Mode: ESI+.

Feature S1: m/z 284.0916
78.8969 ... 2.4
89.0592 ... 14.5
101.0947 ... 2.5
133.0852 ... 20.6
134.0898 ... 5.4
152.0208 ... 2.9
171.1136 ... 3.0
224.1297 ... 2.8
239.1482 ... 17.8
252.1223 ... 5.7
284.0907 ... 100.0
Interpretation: Tentative composition C16H14NO4+. This scan alone may not settle the call. Eluted at 6.4 min.

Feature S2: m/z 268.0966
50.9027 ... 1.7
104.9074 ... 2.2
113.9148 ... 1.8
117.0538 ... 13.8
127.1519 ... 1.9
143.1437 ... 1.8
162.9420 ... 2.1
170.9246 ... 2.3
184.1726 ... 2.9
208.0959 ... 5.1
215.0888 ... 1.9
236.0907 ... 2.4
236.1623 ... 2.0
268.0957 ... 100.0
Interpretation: The ion is C16H14NO3+. Eluted at 7.7 min.

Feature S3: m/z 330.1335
284.0909 ... 22.8 C16H14NO4+ (loss of C2H6O)
302.1012 ... 100.0 C16H16NO5+ (loss of C2H4)
Interpretation: Likely formula C18H19NO5 ([M+H]+, ion C18H20NO5+). Eluted at 6.5 min.

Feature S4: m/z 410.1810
178.0855 ... 16.9 C10H12NO2+
204.1010 ... 12.4 C12H14NO2+
228.1004 ... 6.2 C14H14NO2+
237.1348 ... 9.6
256.0955 ... 13.4
272.0902 ... 8.0
274.1433 ... 4.9
288.1207 ... 4.3 C16H18NO4+
300.0855 ... 27.5
304.1168 ... 25.6 C16H18NO5+
306.1325 ... 9.3 C16H20NO5+
318.0942 ... 18.4
318.1311 ... 18.6 C17H20NO5+ (loss of C3H8O3)
332.1120 ... 32.0 C17H18NO6+ (loss of C3H10O2)
332.1465 ... 6.2 C18H22NO5+ (loss of C2H6O3)
334.1632 ... 5.4 C18H24NO5+ (loss of C2H4O3)
336.1422 ... 6.9 C17H22NO6+ (loss of C3H6O2)
346.1272 ... 24.9 C18H20NO6+ (loss of C2H8O2)
350.1584 ... 100.0 C18H24NO6+ (loss of C2H4O2)
364.1378 ... 9.1 C18H22NO7+ (loss of C2H6O)
378.1531 ... 19.9 C19H24NO7+ (loss of CH4O)
382.1844 ... 47.6 C19H28NO7+ (loss of CO)
Interpretation: Likely formula C20H27NO8 ([M+H]+, ion C20H28NO8+). Eluted at 5.6 min.

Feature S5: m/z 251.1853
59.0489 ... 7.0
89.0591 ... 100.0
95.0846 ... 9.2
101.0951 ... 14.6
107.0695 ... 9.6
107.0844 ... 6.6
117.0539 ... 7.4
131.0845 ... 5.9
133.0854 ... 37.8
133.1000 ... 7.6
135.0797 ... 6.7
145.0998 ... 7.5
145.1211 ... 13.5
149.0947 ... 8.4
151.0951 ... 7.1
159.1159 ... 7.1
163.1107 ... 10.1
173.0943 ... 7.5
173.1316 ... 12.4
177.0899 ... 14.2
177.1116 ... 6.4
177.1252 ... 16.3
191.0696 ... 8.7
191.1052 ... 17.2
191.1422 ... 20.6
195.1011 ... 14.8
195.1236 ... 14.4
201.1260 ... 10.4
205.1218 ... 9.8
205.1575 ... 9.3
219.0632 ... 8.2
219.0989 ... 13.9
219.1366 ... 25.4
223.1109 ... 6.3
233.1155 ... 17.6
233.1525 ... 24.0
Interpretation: Tentatively Tetraethyleneglycol monobutyl ether, CCCCOCCOCCOCCOCCO or a related isomer (C12H26O5, [M+H]+). Eluted at 6.0 min.

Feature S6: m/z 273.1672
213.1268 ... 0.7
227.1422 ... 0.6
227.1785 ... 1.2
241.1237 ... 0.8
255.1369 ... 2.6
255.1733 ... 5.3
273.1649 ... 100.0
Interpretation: The ion is C12H26NaO5+. This ion alone may not settle the call. Eluted at 5.5 min.

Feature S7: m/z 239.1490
89.0592 ... 100.0 C4H9O2+
107.0698 ... 10.9 C4H11O3+
133.0853 ... 70.0 C6H13O3+
151.0757 ... 4.0
151.0960 ... 9.7 C6H15O4+ (loss of C4H8O2)
161.0961 ... 5.7
177.1123 ... 5.6
179.0703 ... 5.8
179.1056 ... 8.8
193.1224 ... 5.2
195.1220 ... 5.4 C8H19O5+ (loss of C2H4O)
207.1017 ... 7.9
207.1390 ... 4.3
211.1124 ... 4.4
221.0962 ... 4.6
221.1178 ... 9.0
221.1544 ... 7.3
Interpretation: [M+H]+ of C10H22O6; best candidate, uncertain: pentaethylene glycol, OCCOCCOCCOCCOCCO. This spectrum alone may not be enough to confirm it. Eluted at 6.7 min.
Possible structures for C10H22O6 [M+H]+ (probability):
  pentaethylene glycol, OCCOCCOCCOCCOCCO (0.62)
  not listed (0.38)

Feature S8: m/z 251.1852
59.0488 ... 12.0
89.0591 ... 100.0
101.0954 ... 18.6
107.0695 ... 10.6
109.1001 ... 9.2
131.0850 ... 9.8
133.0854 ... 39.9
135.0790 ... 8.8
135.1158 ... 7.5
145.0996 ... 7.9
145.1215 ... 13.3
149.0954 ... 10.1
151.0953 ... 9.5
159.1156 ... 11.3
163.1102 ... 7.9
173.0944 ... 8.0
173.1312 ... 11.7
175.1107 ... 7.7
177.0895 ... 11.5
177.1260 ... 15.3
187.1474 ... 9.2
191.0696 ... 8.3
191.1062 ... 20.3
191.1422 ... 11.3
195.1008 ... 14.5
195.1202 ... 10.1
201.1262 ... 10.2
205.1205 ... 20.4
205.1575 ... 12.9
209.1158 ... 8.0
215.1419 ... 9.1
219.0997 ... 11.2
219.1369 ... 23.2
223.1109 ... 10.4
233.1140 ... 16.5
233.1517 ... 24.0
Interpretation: Tentatively Tetraethyleneglycol monobutyl ether, CCCCOCCOCCOCCOCCO or a related isomer (C12H26O5, [M+H]+). Eluted at 6.6 min.

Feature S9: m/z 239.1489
89.0591 ... 100.0 C4H9O2+
95.0851 ... 4.3 C7H11+
107.0698 ... 9.6 C4H11O3+
133.0853 ... 68.8 C6H13O3+
151.0949 ... 8.3 C6H15O4+ (loss of C4H8O2)
161.0954 ... 5.3
165.0901 ... 5.0
177.1106 ... 8.5 C8H17O4+ (loss of C2H6O2)
179.0697 ... 5.0
179.1060 ... 7.5
193.1220 ... 6.5
193.1574 ... 4.1
207.1009 ... 7.3
211.1113 ... 6.4
221.1143 ... 9.6
221.1531 ... 5.8
239.1454 ... 41.6 C10H23O6+ (precursor)
Interpretation: [M+H]+ of C10H22O6; best candidate, uncertain: pentaethylene glycol, OCCOCCOCCOCCOCCO. Eluted at 7.4 min.
Possible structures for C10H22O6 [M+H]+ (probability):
  pentaethylene glycol, OCCOCCOCCOCCOCCO (0.58)
  not listed (0.42)

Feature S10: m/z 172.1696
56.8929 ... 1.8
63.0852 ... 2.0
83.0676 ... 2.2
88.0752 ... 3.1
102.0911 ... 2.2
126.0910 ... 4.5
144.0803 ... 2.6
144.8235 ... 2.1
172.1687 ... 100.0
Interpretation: Likely formula C10H21NO ([M+H]+, ion C10H22NO+). Eluted at 7.9 min.

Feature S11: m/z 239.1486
89.0591 ... 100.0 C4H9O2+
107.0696 ... 6.9 C4H11O3+
133.0852 ... 61.6 C6H13O3+
151.0958 ... 8.5 C6H15O4+ (loss of C4H8O2)
161.0964 ... 4.8
165.0908 ... 5.6
177.1113 ... 6.8 C8H17O4+ (loss of C2H6O2)
179.1067 ... 8.5
193.1223 ... 4.6
195.1222 ... 6.4 C8H19O5+ (loss of C2H4O)
207.0996 ... 7.3
207.1376 ... 5.5
211.1115 ... 4.1
221.1144 ... 8.0
221.1541 ... 6.0
239.1459 ... 36.8 C10H23O6+ (precursor)
Interpretation: [M+H]+ of C10H22O6; best candidate, uncertain: pentaethylene glycol, OCCOCCOCCOCCOCCO. Eluted at 5.8 min.
Possible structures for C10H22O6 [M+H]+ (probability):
  pentaethylene glycol, OCCOCCOCCOCCOCCO (0.59)
  not listed (0.41)

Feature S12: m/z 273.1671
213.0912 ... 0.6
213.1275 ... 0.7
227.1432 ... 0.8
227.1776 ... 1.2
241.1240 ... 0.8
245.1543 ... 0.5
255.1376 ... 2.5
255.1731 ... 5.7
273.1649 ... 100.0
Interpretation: The ion is C12H26NaO5+. This ion alone may not settle the call. Eluted at 6.8 min.

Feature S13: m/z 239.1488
89.0591 ... 100.0 C4H9O2+
107.0696 ... 8.6 C4H11O3+
125.0592 ... 4.7 C7H9O2+
130.0858 ... 4.0
133.0853 ... 66.9 C6H13O3+
151.0958 ... 6.8 C6H15O4+ (loss of C4H8O2)
161.0958 ... 6.2
161.1322 ... 4.3
165.0905 ... 6.8
177.1118 ... 5.3 C8H17O4+ (loss of C2H6O2)
179.0694 ... 5.3
179.1056 ... 9.8
189.0914 ... 4.4
193.1214 ... 4.0
195.1226 ... 4.3 C8H19O5+ (loss of C2H4O)
207.0993 ... 9.1
211.1114 ... 5.2
221.1162 ... 6.8
221.1535 ... 7.4
239.1454 ... 40.9 C10H23O6+ (precursor)
Interpretation: [M+H]+ of C10H22O6; best candidate, uncertain: pentaethylene glycol, OCCOCCOCCOCCOCCO. Eluted at 6.1 min.
Possible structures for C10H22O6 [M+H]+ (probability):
  pentaethylene glycol, OCCOCCOCCOCCOCCO (0.58)
  not listed (0.42)

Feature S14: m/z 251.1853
59.0490 ... 8.0 C3H7O+
89.0591 ... 100.0 C4H9O2+
101.0954 ... 14.7 C6H13O+
107.0697 ... 10.0 C4H11O3+
109.1009 ... 7.2 C8H13+
121.1004 ... 8.1 C9H13+
123.1160 ... 7.5 C9H15+
133.0852 ... 44.9 C6H13O3+
135.0802 ... 8.2 C9H11O+
135.1162 ... 8.3 C10H15+
145.1215 ... 17.5 C8H17O2+
149.0951 ... 8.2 C10H13O+
151.0954 ... 7.2 C6H15O4+
159.1159 ... 9.7
163.0750 ... 8.4
163.1106 ... 12.1 C11H15O+ (loss of CH12O4)
173.0965 ... 7.3
173.1322 ... 10.8
177.0902 ... 11.3
177.1266 ... 15.7
177.1634 ... 7.0
181.0845 ... 7.1
191.1050 ... 24.2
191.1412 ... 16.5
195.1013 ... 10.4
195.1209 ... 8.9 C8H19O5+ (loss of C4H8)
205.1217 ... 13.6
205.1580 ... 11.6
215.1050 ... 9.3
215.1415 ... 10.7
219.1009 ... 9.6
219.1373 ... 24.4
233.0802 ... 8.2
233.1158 ... 16.7
233.1517 ... 29.6
233.1903 ... 9.6
Interpretation: Tentatively Tetraethyleneglycol monobutyl ether, CCCCOCCOCCOCCOCCO or a related isomer (C12H26O5, [M+H]+). Eluted at 7.0 min.
Possible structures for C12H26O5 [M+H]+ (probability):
  Tetraethyleneglycol monobutyl ether, CCCCOCCOCCOCCOCCO (0.17)
  not listed (0.83)

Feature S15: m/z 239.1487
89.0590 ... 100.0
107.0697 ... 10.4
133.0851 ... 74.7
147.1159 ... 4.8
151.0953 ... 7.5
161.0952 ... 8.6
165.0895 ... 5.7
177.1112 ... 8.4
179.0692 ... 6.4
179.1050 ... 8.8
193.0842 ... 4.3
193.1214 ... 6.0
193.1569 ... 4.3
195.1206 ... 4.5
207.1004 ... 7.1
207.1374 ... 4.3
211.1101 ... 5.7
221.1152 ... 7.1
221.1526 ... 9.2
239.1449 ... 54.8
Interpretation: Formula candidates: C10H23O6+ 0.50. Top candidate: [M+H]+ of C10H22O6. If C10H23O6+: fragments: 177.1112 C8H17O4+, 151.0953 C6H15O4+, 133.0851 C6H13O3+, 107.0697 C4H11O3+, 89.0590 C4H9O2+. Eluted at 8.0 min.

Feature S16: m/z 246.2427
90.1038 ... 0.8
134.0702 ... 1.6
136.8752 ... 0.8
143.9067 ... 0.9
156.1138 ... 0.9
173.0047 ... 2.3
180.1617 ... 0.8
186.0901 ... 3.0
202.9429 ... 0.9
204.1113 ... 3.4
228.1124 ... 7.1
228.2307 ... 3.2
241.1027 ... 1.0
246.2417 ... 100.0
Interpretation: Likely formula C14H31NO2 ([M+H]+, ion C14H32NO2+). Eluted at 6.1 min.

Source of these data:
MS platform: LTQ Orbitrap Elite
Study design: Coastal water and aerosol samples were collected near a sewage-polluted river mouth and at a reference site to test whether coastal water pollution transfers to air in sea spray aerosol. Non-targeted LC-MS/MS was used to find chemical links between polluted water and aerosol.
Run type: pooled QC
Study: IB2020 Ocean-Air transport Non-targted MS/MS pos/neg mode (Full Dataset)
